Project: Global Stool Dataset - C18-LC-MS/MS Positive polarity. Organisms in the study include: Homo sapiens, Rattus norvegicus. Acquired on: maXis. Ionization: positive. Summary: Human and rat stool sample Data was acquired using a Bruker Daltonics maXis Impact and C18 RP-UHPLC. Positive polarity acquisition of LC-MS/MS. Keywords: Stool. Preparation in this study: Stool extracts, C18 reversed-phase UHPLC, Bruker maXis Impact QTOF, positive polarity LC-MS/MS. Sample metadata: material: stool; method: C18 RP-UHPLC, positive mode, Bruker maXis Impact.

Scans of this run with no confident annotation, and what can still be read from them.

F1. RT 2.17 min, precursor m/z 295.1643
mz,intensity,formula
91.0548,8,C7H7+
94.0678,3,
95.0923,3,
105.1431,3,
107.0475,3,
107.0842,4,
108.0441,3,
110.0729,6,
118.0643,4,C8H8N+
119.0504,15,
120.0506,6,
121.1012,3,
131.0718,3,
136.0751,100,C8H10NO+
137.0782,14,
145.0623,4,
148.1163,3,
161.0663,3,
161.0940,3,
162.9131,4,
164.0772,3,
203.0503,4,
207.0579,3,
210.0854,4,
221.1300,3,
223.1445,3,
230.1256,3,
250.1502,4,
Annotation?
Likely H-Tyr-Leu-OH, CC(C)CC(NC(=O)C(N)Cc1ccc(O)cc1)C(=O)O or a close isomer (C15H22N2O4, [M+H]+). Class: Carboxylic acids and derivatives.
Candidates for C15H22N2O4 [M+H]+, with the chance of each: H-Tyr-Leu-OH, CC(C)CC(NC(=O)C(N)Cc1ccc(O)cc1)C(=O)O, p=37%; H-Tyr-Ile-OH, CCC(C)C(NC(=O)C(N)Cc1ccc(O)cc1)C(=O)O, p=9%; other, p=54%

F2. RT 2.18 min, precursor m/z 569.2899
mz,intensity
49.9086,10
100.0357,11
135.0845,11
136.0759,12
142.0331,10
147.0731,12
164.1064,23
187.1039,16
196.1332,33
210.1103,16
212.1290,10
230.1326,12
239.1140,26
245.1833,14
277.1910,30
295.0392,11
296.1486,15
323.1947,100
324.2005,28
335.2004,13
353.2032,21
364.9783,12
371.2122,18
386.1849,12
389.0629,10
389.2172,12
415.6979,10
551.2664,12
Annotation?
Neutral losses: C12H20O10 to 245.1833. Low-mass fragments fit 136.0759 C8H10NO+.

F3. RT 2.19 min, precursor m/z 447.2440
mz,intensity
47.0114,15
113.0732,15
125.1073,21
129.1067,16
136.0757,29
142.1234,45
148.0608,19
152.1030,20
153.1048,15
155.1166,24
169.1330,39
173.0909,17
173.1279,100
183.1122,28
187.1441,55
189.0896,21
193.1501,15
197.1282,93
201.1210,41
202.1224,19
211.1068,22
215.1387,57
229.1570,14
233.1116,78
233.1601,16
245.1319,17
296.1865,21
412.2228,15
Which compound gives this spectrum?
Low-mass fragments fit 142.1234 C8H16NO+, 125.1073 C7H13N2+. Formula candidates: C19H35N4O8+ (95% of fragment height).

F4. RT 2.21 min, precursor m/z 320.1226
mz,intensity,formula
97.0837,9,
114.0869,9,
119.0471,8,
130.0639,22,C9H8N+
134.0746,8,
142.0648,13,C10H8N+
143.0442,8,C5H7N2O3+
143.0679,8,
146.0590,32,C9H8NO+
159.0909,21,C10H11N2+
159.1122,38,
159.8728,8,
165.0641,9,
169.0750,14,C11H9N2+
170.0626,11,
173.1295,13,
174.1333,14,
188.0705,100,C11H10NO2+
189.0996,8,
205.8870,8,
227.0226,10,
230.1076,12,
238.1398,8,
239.0824,12,C14H11N2O2+ (loss of CH7NO3)
261.8812,9,
268.0644,9,
275.1306,8,
281.0902,8,
What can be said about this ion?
Ion formula probably C15H18N3O5+. Class: Carboxylic acids and derivatives.
Candidates for C15H17N3O5 [M+H]+, with the chance of each: aspartyltryptophan, NC(CC(=O)O)C(=O)NC(Cc1c[nH]c2ccccc12)C(=O)O, p=16%; O=C(CCC(=O)NC(Cc1c[nH]c2ccccc12)C(=O)O)NO, p=9%; Tryptophyl-Aspartate, NC(Cc1c[nH]c2ccccc12)C(=O)NC(CC(=O)O)C(=O)O, p=3%; other, p=72%

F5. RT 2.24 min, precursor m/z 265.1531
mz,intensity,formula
93.0641,7,
98.9611,8,
103.0540,25,C8H7+
104.0538,8,
110.0705,11,
114.9492,7,
116.0714,8,C5H10NO2+
117.0751,9,
120.0799,100,C8H10N+
121.0837,17,
125.0794,8,
127.9996,9,
131.0477,11,C9H7O+
147.0779,9,
149.0583,11,C9H9O2+
166.0827,22,
171.0263,7,
176.0669,8,
177.0524,13,
189.0609,8,
199.0621,8,
200.1039,7,
202.0827,8,
209.0936,11,
227.0781,7,
236.0736,8,
241.1181,7,
246.0600,7,
Annotation?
C14H21N2O3+; most likely C14H20N2O3 as [M+H]+. No structure assigned. Class: Carboxylic acids and derivatives. A better scan would help confirm this.

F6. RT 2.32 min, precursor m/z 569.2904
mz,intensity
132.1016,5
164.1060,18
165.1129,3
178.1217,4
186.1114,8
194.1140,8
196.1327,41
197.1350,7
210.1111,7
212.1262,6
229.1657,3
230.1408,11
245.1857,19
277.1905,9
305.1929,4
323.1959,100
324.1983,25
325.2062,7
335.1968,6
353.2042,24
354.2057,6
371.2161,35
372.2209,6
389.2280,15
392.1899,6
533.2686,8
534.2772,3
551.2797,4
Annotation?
Neutral losses: C6H12O6 to 389.2280, C12H20O10 to 245.1857.

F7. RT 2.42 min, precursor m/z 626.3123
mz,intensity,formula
143.1171,11,C7H15N2O+
171.0782,13,C10H9N3+•
189.0908,13,C12H13O2+
215.1354,9,
229.1617,7,
247.9377,9,
268.1296,13,
274.9302,8,
280.1844,7,
286.1389,57,
286.1910,8,C17H24N3O+
287.1442,8,
292.9220,7,
388.1578,9,
393.9709,8,
407.1710,8,C21H27O8+
410.2367,7,
416.9764,9,
456.2130,49,C24H30N3O6+
457.2116,10,
458.2296,7,C24H32N3O6+
476.9931,7,
477.9812,10,
541.0074,14,
622.0272,8,
623.0293,100,
623.1276,7,
624.0277,29,
Which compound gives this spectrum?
Ion formula probably C27H44N7O10+.

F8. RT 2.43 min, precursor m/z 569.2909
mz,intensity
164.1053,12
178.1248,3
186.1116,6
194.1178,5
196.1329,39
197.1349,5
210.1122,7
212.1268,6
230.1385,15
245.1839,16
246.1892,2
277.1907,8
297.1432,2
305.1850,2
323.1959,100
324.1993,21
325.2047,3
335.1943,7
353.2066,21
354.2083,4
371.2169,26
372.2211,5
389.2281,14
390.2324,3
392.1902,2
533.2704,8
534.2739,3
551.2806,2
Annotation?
Neutral losses: C6H12O6 to 389.2281, C12H20O10 to 245.1839.

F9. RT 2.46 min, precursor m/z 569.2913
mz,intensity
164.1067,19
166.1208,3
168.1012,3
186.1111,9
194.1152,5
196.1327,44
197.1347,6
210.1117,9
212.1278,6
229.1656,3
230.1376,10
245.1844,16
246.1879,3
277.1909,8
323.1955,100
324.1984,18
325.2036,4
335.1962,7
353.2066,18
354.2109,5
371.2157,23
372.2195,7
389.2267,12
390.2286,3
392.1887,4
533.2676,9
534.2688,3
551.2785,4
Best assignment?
Neutral losses: C6H12O6 to 389.2267, C12H20O10 to 245.1844.

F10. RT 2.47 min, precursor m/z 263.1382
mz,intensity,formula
61.9923,5,
103.0549,23,C8H7+
105.0677,5,
110.0709,5,
116.0705,13,C5H10NO2+
120.0557,5,
120.0808,100,C8H10N+
121.0831,8,
130.0823,9,
136.0102,5,
137.0927,5,C4H13N2O3+
143.0798,5,
149.0638,6,
157.0230,6,
160.0589,5,
161.1118,5,
165.0564,5,
169.0927,7,
169.1418,5,
173.0731,5,
174.0563,5,
175.0636,5,
177.0552,7,C10H9O3+ (loss of C4H10N2)
182.0408,5,
191.0783,5,
226.1118,5,
232.9628,5,
244.0967,6,
Which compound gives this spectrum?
C14H19N2O3+; most likely C14H18N2O3 as [M+H]+. No structure assigned. Class: Carboxylic acids and derivatives.

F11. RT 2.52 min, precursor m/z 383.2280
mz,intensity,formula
110.0722,15,
127.0852,61,C6H11N2O+
136.0774,18,
138.0560,15,
155.0799,86,C7H11N2O2+
156.0793,17,C11H10N+
157.0759,10,C10H9N2+
173.1267,32,
183.0679,10,C12H9NO+•
201.0077,11,
211.1385,9,C6H19N4O4+
219.0070,9,
224.1012,16,C10H14N3O3+
229.1526,100,C11H21N2O3+
230.1596,11,
231.1032,13,
231.1626,9,
234.0883,10,C13H14O4+•
241.0792,12,
245.0646,11,
256.1136,11,
266.1250,11,C13H18N2O4+•
269.1459,14,
279.1042,9,
286.1770,10,
292.2123,10,
361.1759,10,
383.2332,13,
Which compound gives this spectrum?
C18H31N4O5+; most likely C18H30N4O5 as [M+H]+. No structure assigned. A better scan would help confirm this.
Candidates for C18H30N4O5 [M+H]+, with the chance of each: CCC(C)C(NC(=O)C1CCCN1C(=O)CNC(=O)C1CCCN1)C(=O)O (in silico), p=8%; CC(C)CC(NC(=O)C1CCCN1C(=O)CNC(=O)C1CCCN1)C(=O)O (in silico), p=6%; other, p=86%

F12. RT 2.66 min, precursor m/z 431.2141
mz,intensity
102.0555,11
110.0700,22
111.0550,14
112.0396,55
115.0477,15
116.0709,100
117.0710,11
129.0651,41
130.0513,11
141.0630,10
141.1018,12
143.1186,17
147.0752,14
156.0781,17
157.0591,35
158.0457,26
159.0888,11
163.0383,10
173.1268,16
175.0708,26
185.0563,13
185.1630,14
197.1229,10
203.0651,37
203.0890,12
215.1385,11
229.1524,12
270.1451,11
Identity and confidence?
Low-mass fragments fit 147.0752 C5H11N2O3+, 143.1186 C7H15N2O+, 129.0651 C5H9N2O2+, 116.0709 C5H10NO2+, 112.0396 C5H6NO2+, 111.0550 C5H7N2O+, 102.0555 C4H8NO2+.

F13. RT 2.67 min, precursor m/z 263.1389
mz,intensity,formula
86.0159,5,
91.0559,4,
103.0534,23,C8H7+
116.0706,6,C5H10NO2+
117.0281,5,C3H5N2O3+
120.0807,100,C8H10N+
120.1472,5,
121.0841,16,
123.0228,4,
126.0529,4,
129.1044,4,
143.0790,6,
144.0849,4,
156.0766,5,
163.0299,4,
166.0962,7,
170.0634,5,
173.0527,4,
176.9967,4,
185.0218,4,
188.0433,4,
191.0755,4,
192.0109,5,
202.0970,4,
213.1226,5,C10H17N2O3+ (loss of C4H2)
220.0437,4,
248.0786,4,
253.0562,4,
Which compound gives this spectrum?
C14H19N2O3+; most likely C14H18N2O3 as [M+H]+. No structure assigned. Class: Carboxylic acids and derivatives.

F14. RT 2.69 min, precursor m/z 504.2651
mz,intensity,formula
102.0542,15,C4H8NO2+
120.0813,24,C8H10N+
129.0989,13,
133.0627,11,C7H7N3+•
136.0758,11,C8H10NO+
144.0726,11,
145.0610,11,C5H9N2O3+
159.0890,19,
169.1069,15,C7H13N4O+
173.1268,84,
177.1014,12,C10H13N2O+
183.1128,11,C9H15N2O2+
187.1060,26,
189.0818,12,
200.1069,11,C13H14NO+
201.1234,100,C9H17N2O3+
202.1257,11,
203.1024,25,C8H15N2O4+
215.1013,17,C9H15N2O4+
215.1401,14,C13H17N3+•
217.1190,15,C9H17N2O4+
229.1204,21,
229.1520,13,
230.1148,15,
274.1047,11,
287.1815,10,
316.1486,20,C13H22N3O6+
317.1524,27,
Identity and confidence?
Ion formula probably C21H38N5O9+. A better scan would help confirm this.

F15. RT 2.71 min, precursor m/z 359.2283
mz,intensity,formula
114.0519,11,
118.0863,20,C5H12NO2+
130.0657,10,C9H8N+
131.1184,22,C6H15N2O+
152.1088,11,
156.0768,17,C6H10N3O2+
166.0854,20,C9H12NO2+
167.0396,9,
169.1279,10,
172.1132,11,
173.1255,9,
182.1294,22,
183.1123,67,C9H15N2O2+
184.1143,11,
197.1254,22,
201.1543,12,
208.0971,17,
209.0589,12,
215.1377,17,C10H19N2O3+
217.1333,11,C13H17N2O+
225.1232,20,C11H17N2O3+
228.1329,100,C10H18N3O3+
229.1182,59,C10H17N2O4+
230.1295,17,
242.1474,12,
243.1536,10,
246.1426,28,C10H20N3O4+
340.1221,9,
Annotation?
C16H31N4O5+; most likely C16H30N4O5 as [M+H]+. No structure assigned.
Candidates for C16H30N4O5 [M+H]+, with the chance of each: Leu-Asn-Ile, CCC(C)C(NC(=O)C(CC(N)=O)NC(=O)C(N)CC(C)C)C(=O)O, p=10%; Ile-Gln-Val, CCC(C)C(N)C(=O)NC(CCC(N)=O)C(=O)NC(C(=O)O)C(C)C, p=5%; Ile-Asn-Leu, CCC(C)C(N)C(=O)NC(CC(N)=O)C(=O)NC(CC(C)C)C(=O)O, p=4%; Leu-Gln-Val, CC(C)CC(N)C(=O)NC(CCC(N)=O)C(=O)NC(C(=O)O)C(C)C, p=4%; other, p=77%

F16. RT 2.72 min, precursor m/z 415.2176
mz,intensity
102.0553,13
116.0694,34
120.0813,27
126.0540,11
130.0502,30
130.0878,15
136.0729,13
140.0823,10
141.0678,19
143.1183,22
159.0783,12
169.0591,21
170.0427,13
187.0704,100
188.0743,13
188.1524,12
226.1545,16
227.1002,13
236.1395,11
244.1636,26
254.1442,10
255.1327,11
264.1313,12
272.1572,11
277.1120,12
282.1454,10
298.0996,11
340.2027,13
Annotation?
Low-mass fragments fit 143.1183 C7H15N2O+, 130.0502 C5H8NO3+, 120.0813 C8H10N+, 116.0694 C5H10NO2+, 102.0553 C4H8NO2+. Commonly read as 120.0813 (phenylalanine immonium), though other structures fit.

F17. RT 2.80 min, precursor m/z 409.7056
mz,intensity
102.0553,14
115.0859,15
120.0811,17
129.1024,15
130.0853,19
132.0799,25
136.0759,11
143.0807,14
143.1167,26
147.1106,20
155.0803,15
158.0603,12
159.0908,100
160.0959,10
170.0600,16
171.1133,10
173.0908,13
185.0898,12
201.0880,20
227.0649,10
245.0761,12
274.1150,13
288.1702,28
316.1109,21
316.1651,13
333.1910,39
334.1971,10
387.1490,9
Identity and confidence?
Low-mass fragments fit 159.0908 C10H11N2+, 143.0807 C6H11N2O2+, 136.0759 C8H10NO+, 132.0799 C9H10N+, 129.1024 C6H13N2O+, 120.0811 C8H10N+, 115.0859 C5H11N2O+, 102.0553 C4H8NO2+. Commonly read as 159.0908 (tryptophan immonium), 120.0811 (phenylalanine immonium), though other structures fit.

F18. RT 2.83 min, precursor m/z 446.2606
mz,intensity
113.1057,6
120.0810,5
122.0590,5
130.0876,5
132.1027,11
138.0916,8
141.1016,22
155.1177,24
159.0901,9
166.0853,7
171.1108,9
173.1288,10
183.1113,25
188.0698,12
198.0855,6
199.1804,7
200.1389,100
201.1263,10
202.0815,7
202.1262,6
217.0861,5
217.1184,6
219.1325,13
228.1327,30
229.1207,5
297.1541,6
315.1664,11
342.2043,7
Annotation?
Low-mass fragments fit 138.0916 C8H12NO+, 132.1027 C6H14NO2+, 120.0810 C8H10N+.

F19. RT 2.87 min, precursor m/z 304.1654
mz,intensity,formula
115.0527,8,
116.0666,4,
117.0574,9,
120.0834,3,
129.1051,3,
130.0643,20,C9H8N+
131.0708,4,
132.0809,50,C9H10N+
133.0836,10,
142.0653,16,C10H8N+
143.0684,8,
144.0805,41,C10H10N+
144.1005,8,C7H14NO2+
145.0637,2,
145.0832,8,
146.0593,11,C9H8NO+
147.0628,3,
157.1331,3,
159.0915,100,C10H11N2+
160.0733,4,
160.0946,8,
170.0599,28,C11H8NO+
171.0630,4,
188.0696,17,C11H10NO2+
199.1227,3,
245.1249,3,
259.1443,3,
287.1389,7,C16H19N2O3+ (loss of NH3)
Identity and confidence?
Likely tryptophylvaline, CC(C)C(NC(=O)C(N)Cc1c[nH]c2ccccc12)C(=O)O or a close isomer (C16H21N3O3, [M+H]+). Class: Carboxylic acids and derivatives.
Candidates for C16H21N3O3 [M+H]+, with the chance of each: tryptophylvaline, CC(C)C(NC(=O)C(N)Cc1c[nH]c2ccccc12)C(=O)O, p=71%; other, p=29%
